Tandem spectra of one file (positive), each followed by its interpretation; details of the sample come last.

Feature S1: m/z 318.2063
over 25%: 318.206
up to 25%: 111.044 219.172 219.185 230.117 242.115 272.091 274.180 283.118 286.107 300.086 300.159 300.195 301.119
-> Ion formula probably C19H28NO3+. RT = 3.0 min

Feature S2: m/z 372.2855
over 25%: 89.060 133.086 327.201 372.286 [precursor]
up to 25%: 114.092 [C6H12NO+] 130.086 [C6H12NO2+] 146.117 [C7H16NO2+] 177.112 217.084 227.176 [C12H23N2O2+] 242.175 [C13H24NO3+] 259.202 [C13H27N2O3+] 354.275 [C19H36N3O3+ (loss of H2O)] 355.259 [C19H35N2O4+ (loss of NH3)]
-> Ion formula probably C19H38N3O4+. RT = 2.9 min

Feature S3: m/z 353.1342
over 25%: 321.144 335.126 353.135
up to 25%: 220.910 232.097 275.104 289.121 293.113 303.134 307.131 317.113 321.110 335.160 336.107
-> Ion formula probably C16H21N2O7+. RT = 3.0 min

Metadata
Source given for the study: environmental samples
Preparation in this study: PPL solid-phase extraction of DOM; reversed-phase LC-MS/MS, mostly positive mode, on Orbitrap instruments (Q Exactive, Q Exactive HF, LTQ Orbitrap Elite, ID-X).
Method: laboratory 8
Material: algae extract 5% in marine DOM
Extract: PPL solid-phase extraction
Title: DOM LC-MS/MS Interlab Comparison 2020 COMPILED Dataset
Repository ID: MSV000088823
